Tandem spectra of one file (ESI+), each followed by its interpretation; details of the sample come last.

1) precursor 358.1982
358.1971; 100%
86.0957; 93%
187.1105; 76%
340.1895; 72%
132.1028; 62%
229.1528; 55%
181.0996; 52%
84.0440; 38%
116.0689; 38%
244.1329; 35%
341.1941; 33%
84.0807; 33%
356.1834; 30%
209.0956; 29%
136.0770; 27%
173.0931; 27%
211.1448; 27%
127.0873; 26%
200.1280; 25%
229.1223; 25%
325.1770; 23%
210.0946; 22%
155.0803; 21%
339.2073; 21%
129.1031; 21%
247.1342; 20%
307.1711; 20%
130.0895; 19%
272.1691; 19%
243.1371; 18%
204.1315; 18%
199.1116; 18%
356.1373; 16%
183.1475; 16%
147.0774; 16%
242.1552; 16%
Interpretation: Likely formula C16H27N3O6 ([M+H]+, ion C16H28N3O6+). Estimated probability 0.83. tR 2.1 min.
Peak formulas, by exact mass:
  358.1971: precursor
  340.1895: C16H26N3O5+
  247.1342: C15H19O3+
  243.1371: C11H19N2O4+
  211.1448: C11H19N2O2+
  210.0946: C14H12NO+
  200.1280: C10H18NO3+
  199.1116: C14H15O+
  181.0996: C9H13N2O2+
  173.0931: C7H13N2O3+
  147.0774: C5H11N2O3+
  136.0770: C8H10NO+
  132.1028: C6H14NO2+
  129.1031: C6H13N2O+
  127.0873: C6H11N2O+
  86.0957: C5H12N+
  84.0807: C5H10N+
  84.0440: C4H6NO+

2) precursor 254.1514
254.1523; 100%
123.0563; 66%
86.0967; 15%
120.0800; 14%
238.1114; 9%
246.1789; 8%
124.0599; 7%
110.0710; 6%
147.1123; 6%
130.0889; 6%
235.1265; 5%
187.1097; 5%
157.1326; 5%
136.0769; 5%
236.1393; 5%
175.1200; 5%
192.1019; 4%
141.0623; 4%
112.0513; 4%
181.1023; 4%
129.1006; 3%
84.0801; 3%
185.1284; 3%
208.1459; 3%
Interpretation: Likely formula C12H19N3O3 ([M+H]+, ion C12H20N3O3+). Likely class: Carboxylic acids and derivatives. Estimated probability 0.87. tR 2.1 min.
Peak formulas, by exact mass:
  254.1523: precursor
  236.1393: C12H18N3O2+
  208.1459: C11H18N3O+
  192.1019: C11H14NO2+
  187.1097: C8H15N2O3+
  185.1284: C9H17N2O2+
  157.1326: C8H17N2O+
  147.1123: C6H15N2O2+
  136.0769: C8H10NO+
  130.0889: C6H12NO2+
  123.0563: C6H7N2O+
  120.0800: C8H10N+
  112.0513: C4H6N3O+
  110.0710: C5H8N3+
  86.0967: C5H12N+
  84.0801: C5H10N+

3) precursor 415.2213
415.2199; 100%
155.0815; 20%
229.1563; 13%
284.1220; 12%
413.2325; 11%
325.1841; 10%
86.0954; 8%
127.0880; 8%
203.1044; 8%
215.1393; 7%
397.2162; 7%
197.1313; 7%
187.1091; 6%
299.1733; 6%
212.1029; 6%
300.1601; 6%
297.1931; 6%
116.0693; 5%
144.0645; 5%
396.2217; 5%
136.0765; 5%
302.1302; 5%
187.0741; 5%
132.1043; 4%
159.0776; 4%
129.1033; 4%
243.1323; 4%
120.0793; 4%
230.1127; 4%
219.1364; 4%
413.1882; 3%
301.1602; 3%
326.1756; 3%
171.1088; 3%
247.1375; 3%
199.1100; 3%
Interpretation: Likely formula C18H30N4O7 ([M+H]+, ion C18H31N4O7+). A better scan would help confirm this. Estimated probability 0.84. tR 2.1 min.
Peak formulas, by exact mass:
  415.2199: precursor
  299.1733: C13H23N4O4+
  243.1323: C6H19N4O6+
  230.1127: C9H16N3O4+
  229.1563: C11H21N2O3+
  219.1364: C9H19N2O4+
  215.1393: C10H19N2O3+
  212.1029: C9H14N3O3+
  203.1044: C8H15N2O4+
  199.1100: C9H15N2O3+
  187.1091: C8H15N2O3+
  187.0741: C7H11N2O4+
  159.0776: C6H11N2O3+
  155.0815: C7H11N2O2+
  136.0765: C8H10NO+
  132.1043: C6H14NO2+
  129.1033: C6H13N2O+
  127.0880: C6H11N2O+
  86.0954: C5H12N+

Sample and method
Organism: Mus musculus
Mass spectrometer: maXis
Preparation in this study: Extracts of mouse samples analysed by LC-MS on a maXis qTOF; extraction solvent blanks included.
Genotype: Rag1 knockout
Model: MUP-uPA
Title: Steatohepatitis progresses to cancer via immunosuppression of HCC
Tags: HCC, NAFLD, NASH
